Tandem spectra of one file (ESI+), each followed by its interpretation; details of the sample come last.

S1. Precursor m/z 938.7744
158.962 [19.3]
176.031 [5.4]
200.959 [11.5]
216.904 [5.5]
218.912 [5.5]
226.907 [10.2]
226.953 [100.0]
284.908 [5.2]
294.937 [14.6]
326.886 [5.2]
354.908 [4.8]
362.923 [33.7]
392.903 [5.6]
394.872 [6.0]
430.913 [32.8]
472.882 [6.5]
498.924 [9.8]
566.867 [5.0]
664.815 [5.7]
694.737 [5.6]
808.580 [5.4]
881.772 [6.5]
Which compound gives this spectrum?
Ion formula probably C57H105NNaO7+. Another ion of the same compound would help confirm this. Some main peaks are unassigned, so the spectrum may be mixed. RT = 10.5 min

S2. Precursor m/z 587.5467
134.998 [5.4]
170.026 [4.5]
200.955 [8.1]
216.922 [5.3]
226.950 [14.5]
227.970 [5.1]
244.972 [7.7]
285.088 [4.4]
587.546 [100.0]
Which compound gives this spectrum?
Reads as inorganic or metal-containing ion. A better scan would help confirm this. Confidence 0.78. RT = 10.6 min

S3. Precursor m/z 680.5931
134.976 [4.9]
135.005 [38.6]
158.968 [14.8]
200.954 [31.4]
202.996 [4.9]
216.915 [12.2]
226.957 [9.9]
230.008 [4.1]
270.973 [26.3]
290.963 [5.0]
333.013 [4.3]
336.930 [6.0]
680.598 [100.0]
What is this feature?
Ion formula probably C45H78NO3+. Another ion of the same compound would help confirm this. Some main peaks are unassigned, so the spectrum may be mixed. RT = 10.6 min

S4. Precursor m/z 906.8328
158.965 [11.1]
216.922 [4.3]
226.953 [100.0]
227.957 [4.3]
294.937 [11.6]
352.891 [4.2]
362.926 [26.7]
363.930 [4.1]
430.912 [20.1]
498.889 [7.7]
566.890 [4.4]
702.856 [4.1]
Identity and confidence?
Reads as salt cluster ion (C13H13O26Na14+). A better scan would help confirm this. Confidence 0.88. RT = 10.7 min

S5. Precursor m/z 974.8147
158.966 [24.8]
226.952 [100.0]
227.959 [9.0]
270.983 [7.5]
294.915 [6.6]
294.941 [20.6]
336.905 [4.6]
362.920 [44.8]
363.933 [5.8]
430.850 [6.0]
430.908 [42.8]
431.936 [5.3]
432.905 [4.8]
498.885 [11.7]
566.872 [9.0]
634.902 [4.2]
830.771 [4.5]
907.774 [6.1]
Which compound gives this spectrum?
Ion formula probably C63H108NO6+. A better scan would help confirm this. Some main peaks are unassigned, so the spectrum may be mixed. RT = 10.7 min

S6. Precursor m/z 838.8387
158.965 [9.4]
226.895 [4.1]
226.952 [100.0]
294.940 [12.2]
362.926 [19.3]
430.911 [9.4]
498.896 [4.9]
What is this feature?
Reads as salt cluster ion (C12H8O20F6Na11+). Confidence 0.89. RT = 10.7 min

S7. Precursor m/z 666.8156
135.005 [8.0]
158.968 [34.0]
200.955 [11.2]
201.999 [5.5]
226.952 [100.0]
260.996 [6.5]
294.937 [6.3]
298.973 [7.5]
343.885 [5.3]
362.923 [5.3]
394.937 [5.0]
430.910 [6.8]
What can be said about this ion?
Reads as inorganic or metal-containing ion. Confidence 0.80. RT = 10.8 min

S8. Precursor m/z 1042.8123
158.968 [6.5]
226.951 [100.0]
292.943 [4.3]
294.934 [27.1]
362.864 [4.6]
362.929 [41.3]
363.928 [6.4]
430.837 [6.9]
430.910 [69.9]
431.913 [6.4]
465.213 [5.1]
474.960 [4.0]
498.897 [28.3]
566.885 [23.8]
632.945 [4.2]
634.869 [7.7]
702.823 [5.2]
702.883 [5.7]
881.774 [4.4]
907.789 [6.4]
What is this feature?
Reads as salt cluster ion (C15H11O26F6Na14+). Confidence 0.94. RT = 11.0 min

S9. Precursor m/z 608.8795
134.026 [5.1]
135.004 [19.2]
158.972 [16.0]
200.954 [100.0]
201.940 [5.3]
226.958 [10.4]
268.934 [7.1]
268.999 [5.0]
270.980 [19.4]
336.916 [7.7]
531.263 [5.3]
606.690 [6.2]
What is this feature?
Reads as inorganic or metal-containing ion. Confidence 0.80. RT = 11.0 min

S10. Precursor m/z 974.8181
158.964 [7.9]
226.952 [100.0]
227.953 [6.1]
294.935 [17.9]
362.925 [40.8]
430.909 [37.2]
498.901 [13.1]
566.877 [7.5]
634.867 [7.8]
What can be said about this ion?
Ion formula probably C63H108NO6+. A better scan would help confirm this. Some main peaks are unassigned, so the spectrum may be mixed. RT = 11.2 min

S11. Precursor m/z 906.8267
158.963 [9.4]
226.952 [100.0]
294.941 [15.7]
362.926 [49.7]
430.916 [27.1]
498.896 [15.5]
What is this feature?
Reads as salt cluster ion (C13H13O26Na14+). Confidence 0.90. RT = 11.2 min

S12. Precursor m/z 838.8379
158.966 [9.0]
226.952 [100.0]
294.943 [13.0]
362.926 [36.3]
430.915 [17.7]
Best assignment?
Reads as salt cluster ion (C12H8O20F6Na11+). Confidence 0.89. RT = 11.3 min

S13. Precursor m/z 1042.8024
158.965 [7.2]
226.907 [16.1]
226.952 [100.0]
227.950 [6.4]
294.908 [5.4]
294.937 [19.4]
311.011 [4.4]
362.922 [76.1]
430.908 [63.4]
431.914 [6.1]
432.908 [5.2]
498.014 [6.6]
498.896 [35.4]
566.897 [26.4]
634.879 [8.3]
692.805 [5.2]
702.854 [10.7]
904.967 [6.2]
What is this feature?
Reads as salt cluster ion (C15H11O26F6Na14+). Confidence 0.94. RT = 11.5 min

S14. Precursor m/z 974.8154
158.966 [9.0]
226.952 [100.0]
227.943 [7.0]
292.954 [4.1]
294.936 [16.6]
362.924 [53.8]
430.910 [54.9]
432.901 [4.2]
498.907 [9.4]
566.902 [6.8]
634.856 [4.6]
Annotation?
Ion formula probably C63H108NO6+. A better scan would help confirm this. Some main peaks are unassigned, so the spectrum may be mixed. RT = 11.7 min

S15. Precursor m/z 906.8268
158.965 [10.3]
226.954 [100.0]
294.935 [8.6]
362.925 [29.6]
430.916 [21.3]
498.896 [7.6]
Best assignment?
Reads as salt cluster ion (C13H13O26Na14+). Confidence 0.90. RT = 11.7 min

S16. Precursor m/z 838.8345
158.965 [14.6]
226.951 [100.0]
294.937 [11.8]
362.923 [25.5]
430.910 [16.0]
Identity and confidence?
Reads as salt cluster ion (C12H8O20F6Na11+). Confidence 0.89. RT = 11.8 min

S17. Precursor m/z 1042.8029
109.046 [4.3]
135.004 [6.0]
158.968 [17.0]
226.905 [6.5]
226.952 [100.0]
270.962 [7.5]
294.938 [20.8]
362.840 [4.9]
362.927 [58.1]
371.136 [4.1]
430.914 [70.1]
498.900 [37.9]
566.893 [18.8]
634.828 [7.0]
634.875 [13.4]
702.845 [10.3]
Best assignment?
Reads as salt cluster ion (C15H13O28F3Na15+). Confidence 0.95. RT = 12.0 min

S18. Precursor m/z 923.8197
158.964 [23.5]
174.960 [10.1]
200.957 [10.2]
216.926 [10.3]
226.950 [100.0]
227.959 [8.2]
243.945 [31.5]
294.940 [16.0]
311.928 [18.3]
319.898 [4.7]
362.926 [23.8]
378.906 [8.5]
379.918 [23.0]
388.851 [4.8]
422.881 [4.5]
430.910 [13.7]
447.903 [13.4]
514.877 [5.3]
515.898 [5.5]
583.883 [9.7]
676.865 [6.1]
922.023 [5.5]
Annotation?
Reads as salt cluster ion (C13H16NO24Na12K2+). A better scan would help confirm this. Confidence 0.73. RT = 12.2 min

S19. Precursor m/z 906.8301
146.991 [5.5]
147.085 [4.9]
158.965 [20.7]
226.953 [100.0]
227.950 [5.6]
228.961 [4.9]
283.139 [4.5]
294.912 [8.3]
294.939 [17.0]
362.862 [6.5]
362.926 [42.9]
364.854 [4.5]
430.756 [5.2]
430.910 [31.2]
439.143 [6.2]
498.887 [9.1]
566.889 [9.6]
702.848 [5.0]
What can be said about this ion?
Reads as salt cluster ion (C13H13O26Na14+). Confidence 0.90. RT = 12.3 min

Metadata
Source given for the study: animalia
Instrument: maXis
Preparation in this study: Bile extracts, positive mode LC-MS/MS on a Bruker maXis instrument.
Method: positive mode LC-MS/MS, maXis
Material: bile
Title: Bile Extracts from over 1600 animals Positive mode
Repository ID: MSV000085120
